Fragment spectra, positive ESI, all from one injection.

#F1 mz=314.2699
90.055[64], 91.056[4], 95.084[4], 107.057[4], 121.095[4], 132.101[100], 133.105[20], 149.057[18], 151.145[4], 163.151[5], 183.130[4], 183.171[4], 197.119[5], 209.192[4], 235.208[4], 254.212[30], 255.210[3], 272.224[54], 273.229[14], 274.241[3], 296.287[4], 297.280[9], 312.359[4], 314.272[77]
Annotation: Mass differences fit C3H6 to 272.224. Small ions: 90.055 C3H8NO2+. No formula scored well. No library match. Retention time: 7.0 min.

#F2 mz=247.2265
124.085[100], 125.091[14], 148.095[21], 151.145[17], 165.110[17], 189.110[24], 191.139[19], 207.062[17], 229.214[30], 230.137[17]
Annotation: Tentative composition C14H31O3+. A better scan would help confirm this. Some main peaks are unassigned, so the spectrum may be mixed. Retention time: 7.1 min.

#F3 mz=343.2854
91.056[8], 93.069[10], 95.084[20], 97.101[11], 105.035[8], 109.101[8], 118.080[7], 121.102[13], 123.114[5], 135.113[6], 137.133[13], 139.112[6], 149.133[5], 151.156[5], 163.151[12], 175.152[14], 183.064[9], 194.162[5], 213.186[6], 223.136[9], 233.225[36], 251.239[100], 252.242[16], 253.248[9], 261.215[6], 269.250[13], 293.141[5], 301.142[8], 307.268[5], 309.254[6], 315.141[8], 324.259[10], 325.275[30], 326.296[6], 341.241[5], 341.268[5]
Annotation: Mass differences fit H2O to 325.275. Small ions: 139.112 C9H15O+, 137.133 C10H17+, 121.102 C9H13+, 97.101 C7H13+. No formula scored well. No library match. Retention time: 7.1 min.

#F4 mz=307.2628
81.073[3], 93.070[5] C7H9+, 95.083[12], 109.102[10] C8H13+ (C12H22O2 lost), 121.101[7] C9H13+ (C11H22O2 lost), 123.117[8] C9H15+ (C11H20O2 lost), 135.116[3] C10H15+ (C10H20O2 lost), 137.097[4] C9H13O+ (C11H22O lost), 137.133[4] C10H17+ (C10H18O2 lost), 139.113[4], 151.146[3], 159.113[3], 163.147[7], 165.127[4] C11H17O+ (C9H18O lost), 167.142[3] C11H19O+ (C9H16O lost), 173.132[3], 177.127[4] C12H17O+ (C8H18O lost), 179.139[3], 183.148[5], 186.154[3], 187.149[4], 195.137[4] C12H19O2+ (C8H16 lost), 203.128[4], 209.159[3], 223.160[5], 227.198[4], 231.211[4] C17H27+ (C3H8O2 lost), 233.226[4] C17H29+ (C3H6O2 lost), 237.180[5], 243.216[4], 244.210[4], 261.221[23] C18H29O+ (C2H6O lost), 262.220[6], 277.214[6] C18H29O2+ (C2H6 lost), 279.231[3] C18H31O2+ (C2H4 lost), 307.264[100] C20H35O2+ precursor
Annotation: Tentatively the lipid FA 18:3 ethyl ester (C20H34O2, [M+H]+). Estimated probability 0.56. Retention time: 7.1 min.

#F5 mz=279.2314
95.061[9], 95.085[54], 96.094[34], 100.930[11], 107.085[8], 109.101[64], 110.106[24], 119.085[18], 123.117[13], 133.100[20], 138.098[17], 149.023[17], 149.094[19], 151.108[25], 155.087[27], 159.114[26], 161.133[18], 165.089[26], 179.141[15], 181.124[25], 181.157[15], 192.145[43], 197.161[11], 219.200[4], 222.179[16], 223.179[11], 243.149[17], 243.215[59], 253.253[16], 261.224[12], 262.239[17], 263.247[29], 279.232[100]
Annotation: Ion formula C18H31O2+; adduct and structure open. Some main peaks are unassigned, so the spectrum may be mixed. Retention time: 7.1 min.

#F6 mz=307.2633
81.069[4] C6H9+, 95.084[25] C7H11+, 96.090[3], 107.079[3], 109.099[10], 115.075[3] C6H11O2+ (C14H24 lost), 123.117[11] C9H15+ (C11H20O2 lost), 133.099[3], 134.102[3], 135.112[6], 137.133[10] C10H17+ (C10H18O2 lost), 139.113[3], 147.086[3], 147.121[4], 151.112[4] C10H15O+ (C10H20O lost), 151.146[9], 163.148[4] C12H19+ (C8H16O2 lost), 173.135[6], 177.126[5] C12H17O+ (C8H18O lost), 177.166[4], 179.147[4], 191.144[6] C13H19O+ (C7H16O lost), 192.151[3], 205.160[3] C14H21O+ (C6H14O lost), 219.210[3] C16H27+ (C4H8O2 lost), 233.226[3] C17H29+ (C3H6O2 lost), 237.187[3], 243.209[9] C18H27+ (C2H8O2 lost), 244.213[9], 251.199[6] C16H27O2+ (C4H8 lost), 261.223[28] C18H29O+ (C2H6O lost), 262.222[5], 263.229[4], 289.253[4] C20H33O+ (H2O lost), 290.281[3], 307.263[100] C20H35O2+ precursor
Annotation: Tentatively the lipid FA 18:3 ethyl ester (C20H34O2, [M+H]+). Estimated probability 0.57. Retention time: 7.1 min.

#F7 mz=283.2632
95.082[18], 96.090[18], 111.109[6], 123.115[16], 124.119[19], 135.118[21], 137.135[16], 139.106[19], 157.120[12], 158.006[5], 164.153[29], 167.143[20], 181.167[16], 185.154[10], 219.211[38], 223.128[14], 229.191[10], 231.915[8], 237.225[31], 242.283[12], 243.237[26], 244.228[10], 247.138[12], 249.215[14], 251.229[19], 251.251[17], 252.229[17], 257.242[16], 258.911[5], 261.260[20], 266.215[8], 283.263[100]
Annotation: Tentatively the lipid FA 16:1 ethyl ester (C18H34O2, [M+H]+). Some main peaks are unassigned, so the spectrum may be mixed. Retention time: 7.1 min.

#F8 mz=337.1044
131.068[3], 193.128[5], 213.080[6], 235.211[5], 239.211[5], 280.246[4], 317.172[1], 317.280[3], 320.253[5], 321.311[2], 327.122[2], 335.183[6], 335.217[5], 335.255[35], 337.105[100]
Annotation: Tentative composition C18H18NaO5+. Another ion of the same compound would help confirm this. Retention time: 7.1 min.

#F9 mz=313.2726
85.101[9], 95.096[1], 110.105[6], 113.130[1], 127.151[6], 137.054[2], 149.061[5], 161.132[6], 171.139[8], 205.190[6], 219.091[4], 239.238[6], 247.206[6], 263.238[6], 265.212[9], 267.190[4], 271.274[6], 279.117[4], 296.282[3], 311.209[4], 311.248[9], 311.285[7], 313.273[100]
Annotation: Tentative composition C19H37O3+. Retention time: 7.1 min.

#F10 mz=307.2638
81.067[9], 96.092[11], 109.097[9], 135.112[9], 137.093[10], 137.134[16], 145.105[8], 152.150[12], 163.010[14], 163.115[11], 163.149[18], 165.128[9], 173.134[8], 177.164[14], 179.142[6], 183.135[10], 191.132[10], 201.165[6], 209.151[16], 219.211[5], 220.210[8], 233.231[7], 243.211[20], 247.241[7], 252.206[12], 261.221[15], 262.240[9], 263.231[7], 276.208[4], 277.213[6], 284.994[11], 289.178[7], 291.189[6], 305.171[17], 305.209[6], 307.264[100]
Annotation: Tentatively the lipid FA 18:3 ethyl ester (C20H34O2, [M+H]+). Retention time: 7.2 min.

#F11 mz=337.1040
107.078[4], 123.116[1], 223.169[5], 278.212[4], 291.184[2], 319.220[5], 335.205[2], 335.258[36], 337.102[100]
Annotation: Ion formula C18H18NaO5+; adduct and structure open. Another ion of the same compound would help confirm this. Retention time: 7.2 min.

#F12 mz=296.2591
95.087[13] C7H11+, 97.063[8], 101.060[8] C5H9O2+ (C13H25N lost), 107.090[9], 111.078[5], 115.074[7] C6H11O2+ (C12H23N lost), 121.100[12] C9H13+ (C9H21NO2 lost), 123.117[7] C9H15+ (C9H19NO2 lost), 125.098[12], 135.116[11] C10H15+ (C8H19NO2 lost), 137.132[6] C10H17+ (C8H17NO2 lost), 139.113[10], 143.105[6], 149.136[10], 153.127[8] C10H17O+ (C8H17NO lost), 157.123[8] C9H17O2+ (C9H17N lost), 161.095[5] C11H13O+ (C7H21NO lost), 163.145[7], 167.143[14] C11H19O+ (C7H15NO lost), 168.144[4], 171.137[13] C10H19O2+ (C8H15N lost), 177.160[7], 178.175[4], 181.164[7], 185.153[10] C11H21O2+ (C7H13N lost), 199.168[6] C12H23O2+ (C6H11N lost), 205.196[6] C15H25+ (C3H9NO2 lost), 219.212[48] C16H27+ (C2H7NO2 lost), 220.214[9], 237.221[100] C16H29O+ (C2H5NO lost), 238.226[12], 255.233[68] C16H31O2+ (C2H3N lost), 256.234[14], 256.265[5], 263.239[14], 273.098[4]
Annotation: Tentative composition C18H34NO2+. A better scan would help confirm this. Estimated probability 0.80. Retention time: 7.2 min.

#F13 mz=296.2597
81.071[9], 93.069[8] C7H9+, 97.062[5], 99.113[5], 101.061[7] C5H9O2+ (C13H25N lost), 107.086[11] C8H11+ (C10H23NO2 lost), 109.101[19] C8H13+ (C10H21NO2 lost), 111.114[8], 112.094[6], 115.075[5] C6H11O2+ (C12H23N lost), 123.118[23] C9H15+ (C9H19NO2 lost), 129.088[9], 135.116[6] C10H15+ (C8H19NO2 lost), 139.118[6], 153.130[9], 153.165[5] C11H21+ (C7H13NO2 lost), 157.114[5], 163.150[6], 167.143[14] C11H19O+ (C7H15NO lost), 171.174[5] C11H23O+ (C7H11NO lost), 177.163[5] C13H21+ (C5H13NO2 lost), 181.161[13], 185.153[10] C11H21O2+ (C7H13N lost), 193.126[4], 195.174[4] C13H23O+ (C5H11NO lost), 199.171[12], 200.172[7], 213.184[5] C13H25O2+ (C5H9N lost), 219.210[43] C16H27+ (C2H7NO2 lost), 237.221[100] C16H29O+ (C2H5NO lost), 238.223[14], 245.227[6], 251.208[4], 255.231[82] C16H31O2+ (C2H3N lost), 256.236[8], 264.241[5]
Annotation: Tentative composition C18H34NO2+. Another ion of the same compound would help confirm this. Estimated probability 0.64. Retention time: 7.2 min.

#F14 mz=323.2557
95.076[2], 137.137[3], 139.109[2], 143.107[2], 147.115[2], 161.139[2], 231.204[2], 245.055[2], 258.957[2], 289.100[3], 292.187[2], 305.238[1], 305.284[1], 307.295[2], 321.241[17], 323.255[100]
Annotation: Ion formula C20H35O3+; adduct and structure open. A better scan would help confirm this. Retention time: 7.2 min.

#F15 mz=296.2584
85.098[5], 95.087[11] C7H11+, 97.071[5], 97.100[5], 107.083[6], 111.119[6], 113.129[5], 121.104[11], 125.096[18] C8H13O+ (C10H21NO lost), 137.131[5], 139.113[7] C9H15O+ (C9H19NO lost), 143.111[13], 149.138[7], 153.130[13], 153.170[5], 157.125[7], 163.148[12] C12H19+ (C6H15NO2 lost), 167.144[5] C11H19O+ (C7H15NO lost), 171.141[10], 177.161[6], 181.160[5] C12H21O+ (C6H13NO lost), 185.152[14], 195.180[7], 195.213[5], 199.168[10] C12H23O2+ (C6H11N lost), 200.164[7] C11H22NO2+ (C7H12 lost), 213.187[14], 219.210[53] C16H27+ (C2H7NO2 lost), 220.213[13], 237.222[83] C16H29O+ (C2H5NO lost), 238.227[10], 249.226[9], 255.232[100] C16H31O2+ (C2H3N lost), 256.239[11], 263.241[9], 279.231[6] C18H31O2+ (NH3 lost)
Annotation: Tentative composition C18H34NO2+. A better scan would help confirm this. Estimated probability 0.82. Retention time: 7.2 min.

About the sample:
Organism: Homo sapiens
Mass spectrometer: maXis
Study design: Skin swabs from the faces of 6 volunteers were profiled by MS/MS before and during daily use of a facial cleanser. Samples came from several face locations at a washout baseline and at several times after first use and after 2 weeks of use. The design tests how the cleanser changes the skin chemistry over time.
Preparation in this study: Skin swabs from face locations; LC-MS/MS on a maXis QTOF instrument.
Treatment: Colgate facial cleanser
Time: day 14, 24 hours after use
Material: facial skin swab
Data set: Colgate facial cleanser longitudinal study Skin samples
